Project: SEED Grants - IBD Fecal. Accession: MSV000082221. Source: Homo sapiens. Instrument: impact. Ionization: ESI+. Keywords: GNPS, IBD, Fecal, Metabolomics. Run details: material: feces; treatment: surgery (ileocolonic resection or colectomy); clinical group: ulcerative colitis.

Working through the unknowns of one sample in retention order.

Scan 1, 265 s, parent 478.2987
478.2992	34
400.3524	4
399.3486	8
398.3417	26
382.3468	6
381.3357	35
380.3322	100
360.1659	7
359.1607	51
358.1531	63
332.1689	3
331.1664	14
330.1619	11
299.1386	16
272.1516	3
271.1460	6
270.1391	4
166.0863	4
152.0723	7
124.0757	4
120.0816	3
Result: Best ion formula, uncertain: C27H44NO4S+. A better scan would help confirm this.

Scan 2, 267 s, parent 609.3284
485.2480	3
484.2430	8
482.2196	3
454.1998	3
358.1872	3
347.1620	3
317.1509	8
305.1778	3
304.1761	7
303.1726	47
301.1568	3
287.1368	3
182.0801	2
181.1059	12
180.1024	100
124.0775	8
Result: Ion C33H45N4O7+, likely [M+H]+ of C33H44N4O7; structure open. Estimated probability 0.87.
Possible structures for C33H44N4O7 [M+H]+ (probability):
  CCC1=C(C)C(Cc2[nH]c(Cc3[nH]c(CC4NC(=O)C(C)=C4CCO)c(C)c3CCC(=O)O)c(CCC(=O)O)c2C)NC1=O (0.30)
  CC=C1C(=O)NC(Cc2[nH]c(Cc3[nH]c(=CC4NC(=O)C(C)C4CC)c(=CO)c3CCC(=O)O)c(CCC(=O)O)c2C)C1C (0.04)
  CCC1C(=O)NC(Cc2[nH]c(Cc3[nH]c(C=C4NC(=O)C(C)C4CC)c(C)c3CCC(=O)O)c(CCC(=O)O)c2C)C1=CO (0.04)
  something else (0.62)

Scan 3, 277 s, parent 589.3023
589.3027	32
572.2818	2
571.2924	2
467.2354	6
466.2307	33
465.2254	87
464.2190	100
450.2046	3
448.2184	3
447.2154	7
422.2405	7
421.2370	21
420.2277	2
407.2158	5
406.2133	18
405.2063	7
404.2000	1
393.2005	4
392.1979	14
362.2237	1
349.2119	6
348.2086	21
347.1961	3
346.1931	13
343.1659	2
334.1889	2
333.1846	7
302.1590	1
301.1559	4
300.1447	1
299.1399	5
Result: Main product ions: 465.2254 C28H33O6+, 464.2190 C26H30N3O5+, 406.2133 C24H28N3O3+, 348.2086 C22H26N3O+. Ion C33H41N4O6+, likely [M+H]+ of C33H40N4O6; structure open. Likely class: Tetrapyrroles and derivatives. Estimated probability 0.87.
Possible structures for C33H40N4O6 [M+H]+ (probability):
  CC=C1C(=CC2=NC(=Cc3[nH]c(CC4NC(=O)C(CC)=C4C)c(C)c3CCC(=O)O)C(CCC(=O)O)=C2C)NC(=O)C1C (in silico) (0.13)
  something else (0.87)

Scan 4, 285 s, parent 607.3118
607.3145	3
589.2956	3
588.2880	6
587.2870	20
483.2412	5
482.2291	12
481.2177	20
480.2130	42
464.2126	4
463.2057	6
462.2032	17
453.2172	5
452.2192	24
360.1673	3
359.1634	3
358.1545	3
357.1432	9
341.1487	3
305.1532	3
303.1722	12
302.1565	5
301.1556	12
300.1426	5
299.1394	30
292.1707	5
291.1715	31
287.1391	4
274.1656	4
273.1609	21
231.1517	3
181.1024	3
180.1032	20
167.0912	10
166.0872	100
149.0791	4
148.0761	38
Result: Fragments: 480.2130 C26H30N3O6+, 166.0872 C9H12NO2+, 148.0761 C9H10NO+. Best ion formula, uncertain: C33H43N4O7+. Likely class: Tetrapyrroles and derivatives. Estimated probability 0.88.

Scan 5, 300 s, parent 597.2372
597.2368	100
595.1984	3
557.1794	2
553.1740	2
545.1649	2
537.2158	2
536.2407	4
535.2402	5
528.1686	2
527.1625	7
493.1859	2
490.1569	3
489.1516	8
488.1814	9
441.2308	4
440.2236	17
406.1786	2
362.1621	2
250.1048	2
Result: [M+Na]+ of C33H35FN2O6, probably para-Hydroxyatorvastatin, CC(C)c1c(C(=O)Nc2ccc(O)cc2)c(-c2ccccc2)c(-c2ccc(F)cc2)n1CCC(O)CC(O)CC(=O)O. Likely class: Pyrroles. Another ion of the same compound would help confirm this. Estimated probability 0.77.

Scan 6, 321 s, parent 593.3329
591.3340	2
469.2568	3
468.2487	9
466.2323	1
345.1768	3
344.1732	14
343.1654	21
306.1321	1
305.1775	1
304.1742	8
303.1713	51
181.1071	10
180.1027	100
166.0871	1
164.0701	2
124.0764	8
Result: Assigned ions: 343.1654 C19H23N2O4+, 303.1713 C17H23N2O3+, 180.1027 C10H14NO2+. Tentatively Urobilinogen, CCC1=C(C)C(Cc2[nH]c(Cc3[nH]c(CC4NC(=O)C(C)=C4CC)c(C)c3CCC(=O)O)c(CCC(=O)O)c2C)NC1=O (C33H44N4O6, [M+H]+). Likely class: Tetrapyrroles and derivatives. Estimated probability 0.65.
Possible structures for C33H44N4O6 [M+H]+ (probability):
  Urobilinogen, CCC1=C(C)C(Cc2[nH]c(Cc3[nH]c(CC4NC(=O)C(C)=C4CC)c(C)c3CCC(=O)O)c(CCC(=O)O)c2C)NC1=O (0.65)
  CCC1=C(C)C(Cc2[nH]c(Cc3[nH]c(CC4NC(=O)C(CC)=C4C)c(C)c3CCC(=O)O)c(CCC(=O)O)c2C)NC1=O (0.06)
  something else (0.29)

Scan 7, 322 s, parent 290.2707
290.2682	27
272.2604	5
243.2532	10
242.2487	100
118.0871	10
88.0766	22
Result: Fragments: 272.2604 C16H34NO2+, 242.2487 C15H32NO+, 118.0871 C5H12NO2+, 88.0766 C4H10NO+. Best ion formula, uncertain: C16H36NO3+. Estimated probability 0.50.
Possible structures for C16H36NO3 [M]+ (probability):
  dodecyl-hydroxy-bis(2-hydroxyethyl)azanium, CCCCCCCCCCCC[N+](O)(CCO)CCO (0.43)
  something else (0.57)

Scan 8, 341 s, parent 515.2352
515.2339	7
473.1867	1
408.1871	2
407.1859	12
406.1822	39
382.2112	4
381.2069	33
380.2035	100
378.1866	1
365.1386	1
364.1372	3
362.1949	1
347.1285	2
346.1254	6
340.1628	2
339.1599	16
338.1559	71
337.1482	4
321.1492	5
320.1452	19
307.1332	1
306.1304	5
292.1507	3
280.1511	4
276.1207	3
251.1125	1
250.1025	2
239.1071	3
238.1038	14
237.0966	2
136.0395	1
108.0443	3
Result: Main product ions: 346.1254 C22H17FNO2+, 238.1038 C16H13FN+. Ion C31H32FN2O4+, likely [M+H]+ of C31H31FN2O4; structure open. Estimated probability 0.85.
Possible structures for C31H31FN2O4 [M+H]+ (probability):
  CC(C)c1c(C(=O)Nc2ccc(O)cc2)c(-c2ccccc2)c(-c2ccc(F)cc2)n1CCCCC(=O)O (in silico) (0.16)
  something else (0.84)
